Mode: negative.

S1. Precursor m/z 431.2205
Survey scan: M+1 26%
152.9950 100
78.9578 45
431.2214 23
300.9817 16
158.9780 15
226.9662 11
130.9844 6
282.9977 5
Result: Tentatively the lipid LPA 18:3 (C21H37O7P, [M-H]-). Confidence 0.57. It comes off at 8.7 min. CE 40.
Peak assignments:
78.9578 = O3P-
152.9950 = C3H6O5P-
431.2214 = C21H36O7P- precursor

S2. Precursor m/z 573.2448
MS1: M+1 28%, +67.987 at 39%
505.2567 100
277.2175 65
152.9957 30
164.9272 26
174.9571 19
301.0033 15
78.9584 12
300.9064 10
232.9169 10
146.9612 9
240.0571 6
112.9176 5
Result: Tentative composition C25H43NaO11P-. This ion alone may not settle the call. It comes off at 8.6 min. CE 40.

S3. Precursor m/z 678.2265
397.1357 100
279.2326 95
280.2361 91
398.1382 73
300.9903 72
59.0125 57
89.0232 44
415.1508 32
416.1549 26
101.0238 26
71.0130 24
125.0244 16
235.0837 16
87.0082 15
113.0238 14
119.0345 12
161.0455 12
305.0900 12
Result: Unassigned. The spectrum may be mixed. It comes off at 8.5 min. CE 40.

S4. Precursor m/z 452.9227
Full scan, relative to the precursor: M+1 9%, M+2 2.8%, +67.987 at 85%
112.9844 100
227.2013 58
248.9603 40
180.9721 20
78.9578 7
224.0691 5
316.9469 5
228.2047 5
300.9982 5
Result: Reads as inorganic or metal-containing ion. Confidence 0.80. It comes off at 8.6 min. CE 40.

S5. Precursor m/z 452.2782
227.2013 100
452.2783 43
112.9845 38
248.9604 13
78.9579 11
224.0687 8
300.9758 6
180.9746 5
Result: Composition C21H43NO7P-; not identified further. The spectrum may be mixed. It comes off at 8.6 min. CE 40.

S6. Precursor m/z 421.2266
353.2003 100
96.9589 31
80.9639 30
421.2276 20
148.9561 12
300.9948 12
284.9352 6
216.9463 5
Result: Tentative composition C20H37O7S-. The spectrum may be mixed. It comes off at 8.6 min. CE 40.

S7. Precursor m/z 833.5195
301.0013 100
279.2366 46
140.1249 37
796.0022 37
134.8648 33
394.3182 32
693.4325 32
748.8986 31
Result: Tentative composition C43H78O13P-. Some main peaks are unassigned, so the spectrum may be mixed. The spectrum may be mixed. It comes off at 8.6 min. CE 40.

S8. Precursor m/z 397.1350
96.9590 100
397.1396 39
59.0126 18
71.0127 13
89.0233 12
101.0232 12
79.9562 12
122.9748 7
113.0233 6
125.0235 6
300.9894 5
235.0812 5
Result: Composition C15H25O12-; not identified further. The spectrum may be mixed. It comes off at 8.7 min. CE 40.

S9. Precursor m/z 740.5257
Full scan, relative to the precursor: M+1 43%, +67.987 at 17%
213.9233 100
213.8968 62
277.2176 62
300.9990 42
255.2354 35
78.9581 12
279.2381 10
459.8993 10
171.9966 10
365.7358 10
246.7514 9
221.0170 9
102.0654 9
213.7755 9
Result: Composition C41H75NO8P-; not identified further. This scan alone may not settle the call. Some main peaks are unassigned, so the spectrum may be mixed. It comes off at 8.6 min. CE 40.

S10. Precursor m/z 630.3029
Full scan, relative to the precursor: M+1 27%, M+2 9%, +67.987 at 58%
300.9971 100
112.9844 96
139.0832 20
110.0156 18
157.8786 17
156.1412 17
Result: Composition C28H50NNaO11P-; not identified further. This ion alone may not settle the call. It comes off at 8.6 min. CE 40.

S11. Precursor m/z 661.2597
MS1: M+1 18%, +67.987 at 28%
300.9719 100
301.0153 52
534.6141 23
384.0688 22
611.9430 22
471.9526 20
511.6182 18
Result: Tentative composition C28H47NaO14P-. This ion alone may not settle the call. Confidence 0.70. It comes off at 8.5 min. CE 40.
Peak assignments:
300.9719 = C8H7NaO9P-

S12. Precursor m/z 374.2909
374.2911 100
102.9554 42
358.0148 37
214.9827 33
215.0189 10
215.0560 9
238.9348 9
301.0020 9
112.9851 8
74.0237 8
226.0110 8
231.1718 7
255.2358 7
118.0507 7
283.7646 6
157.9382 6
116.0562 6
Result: No confident match or formula. The spectrum may be mixed. It comes off at 8.6 min. CE 40.

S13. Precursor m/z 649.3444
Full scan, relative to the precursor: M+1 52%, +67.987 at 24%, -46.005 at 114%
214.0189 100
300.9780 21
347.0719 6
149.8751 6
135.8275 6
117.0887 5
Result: Tentative composition C31H53O14-. This scan alone may not settle the call. It comes off at 8.6 min. CE 40.

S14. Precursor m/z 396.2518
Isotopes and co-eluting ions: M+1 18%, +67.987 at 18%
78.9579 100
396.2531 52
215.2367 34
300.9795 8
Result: Tentative formulas, best first: C18H39NO6P- (57% of fragment height). If right, neutral C18H40NO6P, [M-H]-. Assuming C18H39NO6P-: main product ions: 215.2367 C14H31O-, 78.9579 O3P-. It comes off at 8.6 min. CE 40.

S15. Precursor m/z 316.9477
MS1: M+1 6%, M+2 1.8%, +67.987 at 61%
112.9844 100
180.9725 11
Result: Likely salt cluster ion: C5HO6F6Na2-. Confidence 0.95. It comes off at 8.5 min. CE 40.

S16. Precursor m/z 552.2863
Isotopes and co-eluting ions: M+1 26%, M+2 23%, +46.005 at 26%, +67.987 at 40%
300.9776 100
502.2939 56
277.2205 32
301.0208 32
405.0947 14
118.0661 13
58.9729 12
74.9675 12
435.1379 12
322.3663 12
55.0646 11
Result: Tentative composition C26H48ClNO7P-. This scan alone may not settle the call. It comes off at 8.7 min. CE 40.

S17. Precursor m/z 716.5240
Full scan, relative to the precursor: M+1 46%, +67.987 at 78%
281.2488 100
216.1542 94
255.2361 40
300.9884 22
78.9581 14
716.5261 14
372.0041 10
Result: Tentative composition C39H75NO8P-. It comes off at 8.5 min. CE 40.

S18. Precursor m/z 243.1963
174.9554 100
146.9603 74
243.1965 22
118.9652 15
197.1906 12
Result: Reads as inorganic or metal-containing ion. Confidence 0.80. The spectrum may be mixed. It comes off at 8.6 min. CE 40.

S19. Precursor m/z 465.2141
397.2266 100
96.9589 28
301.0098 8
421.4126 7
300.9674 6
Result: Tentative composition C19H38NaO9S-. This ion alone may not settle the call. The spectrum may be mixed. It comes off at 8.7 min. CE 40.

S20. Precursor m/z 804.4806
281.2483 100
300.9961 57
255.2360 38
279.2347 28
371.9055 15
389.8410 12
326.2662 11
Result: Tentative composition C42H72NNaO10P-. This ion alone may not settle the call. The spectrum may be mixed. It comes off at 8.7 min. CE 40.

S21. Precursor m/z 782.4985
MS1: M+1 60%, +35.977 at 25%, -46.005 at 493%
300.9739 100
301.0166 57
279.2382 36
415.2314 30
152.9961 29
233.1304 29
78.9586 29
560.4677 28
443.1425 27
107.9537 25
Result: Tentative composition C42H73NO10P-. It comes off at 8.7 min. CE 40.

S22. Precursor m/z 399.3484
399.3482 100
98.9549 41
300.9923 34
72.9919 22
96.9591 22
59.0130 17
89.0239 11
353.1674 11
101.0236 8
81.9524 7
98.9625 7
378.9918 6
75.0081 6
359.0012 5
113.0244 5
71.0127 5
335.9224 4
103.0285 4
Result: No confident match or formula. The spectrum may be mixed. It comes off at 8.7 min. CE 40.

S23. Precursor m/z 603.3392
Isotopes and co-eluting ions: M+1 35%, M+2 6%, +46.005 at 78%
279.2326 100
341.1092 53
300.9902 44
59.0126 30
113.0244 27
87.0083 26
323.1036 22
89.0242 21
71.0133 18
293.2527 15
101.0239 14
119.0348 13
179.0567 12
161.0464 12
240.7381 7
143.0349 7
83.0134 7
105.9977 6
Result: Tentative composition C30H51O12-. This ion alone may not settle the call. It comes off at 8.7 min. CE 40.

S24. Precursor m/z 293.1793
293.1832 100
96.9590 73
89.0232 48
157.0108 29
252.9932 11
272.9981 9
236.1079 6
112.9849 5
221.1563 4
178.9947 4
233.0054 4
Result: Tentative formulas, best first: C14H29O4S- (67% of fragment height). If right, neutral C14H30O4S, [M-H]-. Assuming C14H29O4S-: fragments: 221.1563 C11H25O2S-, 96.9590 HO4S-, 89.0232 C3H5O3-. The spectrum may be mixed. It comes off at 8.6 min. CE 40.

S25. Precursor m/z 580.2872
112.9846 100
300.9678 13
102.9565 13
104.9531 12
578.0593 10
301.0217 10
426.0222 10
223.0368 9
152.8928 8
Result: Tentative composition C24H48NNaO11P-. This ion alone may not settle the call. Confidence 0.60. The spectrum may be mixed. It comes off at 8.6 min. CE 40.
Peak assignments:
102.9565 = HNaO3P-
112.9846 = C2H2NaO4-

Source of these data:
Organism: Triticum aestivum
Mass spectrometer: Thermo Q Exactive HF-X Orbitrap
Strain: Zhengmai 7698
Method: negative polarity, C18
Extract: 80% methanol
Material: grain
This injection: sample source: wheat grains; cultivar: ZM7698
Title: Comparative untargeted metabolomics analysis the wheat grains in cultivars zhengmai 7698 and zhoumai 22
